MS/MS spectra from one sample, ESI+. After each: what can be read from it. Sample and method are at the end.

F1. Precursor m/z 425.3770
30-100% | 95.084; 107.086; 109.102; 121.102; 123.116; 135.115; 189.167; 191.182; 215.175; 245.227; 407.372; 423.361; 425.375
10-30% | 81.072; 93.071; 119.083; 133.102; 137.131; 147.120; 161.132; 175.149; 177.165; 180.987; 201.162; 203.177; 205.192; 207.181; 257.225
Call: The ion is C30H49O+. Elutes at 532 s.

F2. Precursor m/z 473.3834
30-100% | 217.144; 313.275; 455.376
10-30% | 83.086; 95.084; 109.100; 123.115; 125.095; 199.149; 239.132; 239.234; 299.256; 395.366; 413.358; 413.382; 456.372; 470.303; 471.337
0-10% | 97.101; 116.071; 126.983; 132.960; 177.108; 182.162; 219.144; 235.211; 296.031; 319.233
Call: The ion is C27H53O6+. A better scan would help confirm this. Elutes at 451 s.

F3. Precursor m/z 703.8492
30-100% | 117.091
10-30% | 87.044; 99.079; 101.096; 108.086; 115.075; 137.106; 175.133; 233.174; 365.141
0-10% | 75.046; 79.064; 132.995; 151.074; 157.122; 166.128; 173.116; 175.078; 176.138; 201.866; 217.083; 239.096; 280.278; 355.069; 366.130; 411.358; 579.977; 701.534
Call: Low-mass fragments fit 157.122 C9H17O2+, 117.091 C6H13O2+, 115.075 C6H11O2+, 101.096 C6H13O+, 87.044 C4H7O2+. Formula: undetermined. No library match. Elutes at 585 s.

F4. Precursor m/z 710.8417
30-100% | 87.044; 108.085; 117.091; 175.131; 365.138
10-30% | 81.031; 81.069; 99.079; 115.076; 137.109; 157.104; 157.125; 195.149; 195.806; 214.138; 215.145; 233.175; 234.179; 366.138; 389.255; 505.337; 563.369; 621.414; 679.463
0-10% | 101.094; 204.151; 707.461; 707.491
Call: Low-mass fragments fit 117.091 C6H13O2+, 115.076 C6H11O2+, 87.044 C4H7O2+, 81.069 C6H9+. Formula: undetermined. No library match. Elutes at 581 s.

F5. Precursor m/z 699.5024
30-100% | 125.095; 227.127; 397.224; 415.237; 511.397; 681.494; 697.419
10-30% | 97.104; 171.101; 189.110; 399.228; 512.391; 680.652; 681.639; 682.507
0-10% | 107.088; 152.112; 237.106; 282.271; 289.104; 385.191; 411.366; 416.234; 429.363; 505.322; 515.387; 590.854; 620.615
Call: Best ion formula, uncertain: C39H71O10+. A better scan would help confirm this. Elutes at 503 s.

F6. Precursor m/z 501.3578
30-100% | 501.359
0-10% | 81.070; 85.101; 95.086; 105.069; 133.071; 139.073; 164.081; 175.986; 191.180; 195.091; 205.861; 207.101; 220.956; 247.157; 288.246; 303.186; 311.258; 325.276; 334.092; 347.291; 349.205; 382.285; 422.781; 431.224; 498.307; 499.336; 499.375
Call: Best ion formula, uncertain: C31H49O5+. Elutes at 415 s.

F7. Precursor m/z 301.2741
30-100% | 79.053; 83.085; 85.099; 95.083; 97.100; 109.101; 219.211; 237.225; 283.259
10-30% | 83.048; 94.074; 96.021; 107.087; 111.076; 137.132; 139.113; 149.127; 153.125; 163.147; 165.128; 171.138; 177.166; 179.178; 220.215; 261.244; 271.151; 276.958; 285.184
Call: The ion is C18H37O3+. Elutes at 410 s.

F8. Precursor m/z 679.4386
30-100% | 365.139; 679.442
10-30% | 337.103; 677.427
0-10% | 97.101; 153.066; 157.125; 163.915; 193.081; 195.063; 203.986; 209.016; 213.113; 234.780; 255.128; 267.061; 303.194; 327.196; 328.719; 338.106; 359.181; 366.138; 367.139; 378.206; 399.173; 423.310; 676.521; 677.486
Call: The ion is C36H64NaO10+. This ion alone may not settle the call. Elutes at 466 s.

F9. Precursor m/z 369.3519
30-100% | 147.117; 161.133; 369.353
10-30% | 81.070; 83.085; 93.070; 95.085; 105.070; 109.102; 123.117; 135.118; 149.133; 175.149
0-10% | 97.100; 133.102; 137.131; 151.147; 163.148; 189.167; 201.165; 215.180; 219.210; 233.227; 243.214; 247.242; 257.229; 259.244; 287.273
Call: [M+H-H2O]+ of C27H46O; best candidate, uncertain: Cholesterol, CC(C)CCCC(C)C1CCC2C3CC=C4CC(O)CCC4(C)C3CCC12C. Likely class: Steroids and steroid derivatives. Elutes at 570 s.
Peaks:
  81.070 C6H9+
  83.085 C6H11+
  93.070 C7H9+
  95.085 C7H11+
  97.100 C7H13+
  105.070 C8H9+
  123.117 C9H15+
  147.117 C11H15+
  149.133 C11H17+
  151.147 C11H19+
  161.133 C12H17+
  163.148 C12H19+
  219.210 C16H27+
  247.242 C18H31+
  287.273 C21H35+
  369.353 C27H45+ precursor
Candidates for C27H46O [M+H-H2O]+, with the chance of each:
  Cholesterol, CC(C)CCCC(C)C1CCC2C3CC=C4CC(O)CCC4(C)C3CCC12C: 60%
  something else: 40%

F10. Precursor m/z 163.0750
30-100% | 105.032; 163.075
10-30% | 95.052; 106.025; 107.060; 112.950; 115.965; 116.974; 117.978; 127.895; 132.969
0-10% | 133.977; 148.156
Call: Best ion formula, uncertain: C10H11O2+. Possibly formed in the source. Elutes at 517 s.

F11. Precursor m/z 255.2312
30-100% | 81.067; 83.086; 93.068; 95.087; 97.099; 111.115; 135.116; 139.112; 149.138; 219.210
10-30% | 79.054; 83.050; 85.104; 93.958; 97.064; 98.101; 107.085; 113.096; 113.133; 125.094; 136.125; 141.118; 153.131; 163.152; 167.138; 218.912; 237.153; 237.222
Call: The ion is C16H31O2+. A better scan would help confirm this. Some main peaks are unassigned, so the spectrum may be mixed. Elutes at 399 s.

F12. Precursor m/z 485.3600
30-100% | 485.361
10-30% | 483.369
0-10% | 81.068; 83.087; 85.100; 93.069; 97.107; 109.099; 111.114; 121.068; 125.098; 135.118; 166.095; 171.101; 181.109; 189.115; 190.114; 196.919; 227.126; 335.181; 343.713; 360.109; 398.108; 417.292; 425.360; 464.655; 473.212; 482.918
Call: The ion is C29H50NaO4+. This ion alone may not settle the call. Elutes at 449 s.

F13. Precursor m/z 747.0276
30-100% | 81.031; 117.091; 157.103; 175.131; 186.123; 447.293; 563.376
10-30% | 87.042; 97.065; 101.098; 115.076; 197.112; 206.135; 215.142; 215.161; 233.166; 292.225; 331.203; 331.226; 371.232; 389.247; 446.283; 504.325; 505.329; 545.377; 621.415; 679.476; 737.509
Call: Low-mass fragments fit 117.091 C6H13O2+, 97.065 C6H9O+. Formula: undetermined. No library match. Elutes at 495 s.

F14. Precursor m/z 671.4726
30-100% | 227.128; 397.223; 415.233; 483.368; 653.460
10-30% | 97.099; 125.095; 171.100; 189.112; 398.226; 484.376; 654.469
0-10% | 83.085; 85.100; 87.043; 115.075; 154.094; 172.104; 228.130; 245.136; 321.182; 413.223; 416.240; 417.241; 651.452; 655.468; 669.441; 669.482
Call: Best ion formula, uncertain: C37H67O10+. Elutes at 475 s.
Peaks:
  83.085 C6H11+
  85.100 C6H13+
  189.112 C9H17O4+
  227.128 C12H19O4+
  415.233 C21H35O8+
  483.368 C28H51O6+
  653.460 C37H65O9+
  654.469 C37H66O9+•

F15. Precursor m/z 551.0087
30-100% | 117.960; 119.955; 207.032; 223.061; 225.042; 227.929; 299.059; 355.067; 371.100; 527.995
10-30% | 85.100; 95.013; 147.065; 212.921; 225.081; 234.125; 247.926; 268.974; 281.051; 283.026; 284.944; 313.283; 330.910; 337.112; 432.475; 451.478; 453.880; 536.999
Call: Low-mass fragments fit 147.065 C6H11O4+, 95.013 C5H3O2+. Formula: undetermined. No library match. Elutes at 438 s.

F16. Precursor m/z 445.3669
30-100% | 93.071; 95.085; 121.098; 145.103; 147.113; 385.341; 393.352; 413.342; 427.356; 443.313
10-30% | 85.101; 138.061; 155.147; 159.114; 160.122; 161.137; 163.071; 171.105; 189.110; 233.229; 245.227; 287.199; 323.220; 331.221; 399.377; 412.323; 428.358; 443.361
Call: The ion is C29H49O3+. Some main peaks are unassigned, so the spectrum may be mixed. Elutes at 432 s.

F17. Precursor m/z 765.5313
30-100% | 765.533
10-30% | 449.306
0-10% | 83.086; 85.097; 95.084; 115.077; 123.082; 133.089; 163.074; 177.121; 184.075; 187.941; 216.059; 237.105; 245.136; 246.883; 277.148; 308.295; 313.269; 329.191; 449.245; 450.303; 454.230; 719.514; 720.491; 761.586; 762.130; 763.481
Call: Low-mass fragments fit 83.086 C6H11+. Formula: undetermined. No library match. Elutes at 404 s.

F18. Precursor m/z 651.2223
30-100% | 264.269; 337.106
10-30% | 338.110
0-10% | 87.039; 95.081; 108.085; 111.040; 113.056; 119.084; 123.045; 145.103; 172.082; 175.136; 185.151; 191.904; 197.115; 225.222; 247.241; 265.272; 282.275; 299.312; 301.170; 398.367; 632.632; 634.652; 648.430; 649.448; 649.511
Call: Best ion formula, uncertain: C36H36NaO10+. A better scan would help confirm this. Elutes at 513 s.
Peaks:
  337.106 C20H17O5+

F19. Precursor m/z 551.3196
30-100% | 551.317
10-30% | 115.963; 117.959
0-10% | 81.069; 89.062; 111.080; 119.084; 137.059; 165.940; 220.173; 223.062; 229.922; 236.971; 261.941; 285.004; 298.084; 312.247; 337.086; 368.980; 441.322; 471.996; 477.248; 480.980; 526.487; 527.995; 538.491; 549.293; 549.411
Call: Low-mass fragments fit 111.080 C7H11O+, 81.069 C6H9+. Formula: undetermined. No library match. Elutes at 436 s.

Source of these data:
Organism or sample type: Homo sapiens
MS platform: maXis
Study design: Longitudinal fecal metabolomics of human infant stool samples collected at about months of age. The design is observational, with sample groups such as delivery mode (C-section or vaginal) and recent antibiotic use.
Treatment: antibiotic use within <6 months
Clinical group: vaginal birth
Material: stool
Extract: 90% EtOH
Title: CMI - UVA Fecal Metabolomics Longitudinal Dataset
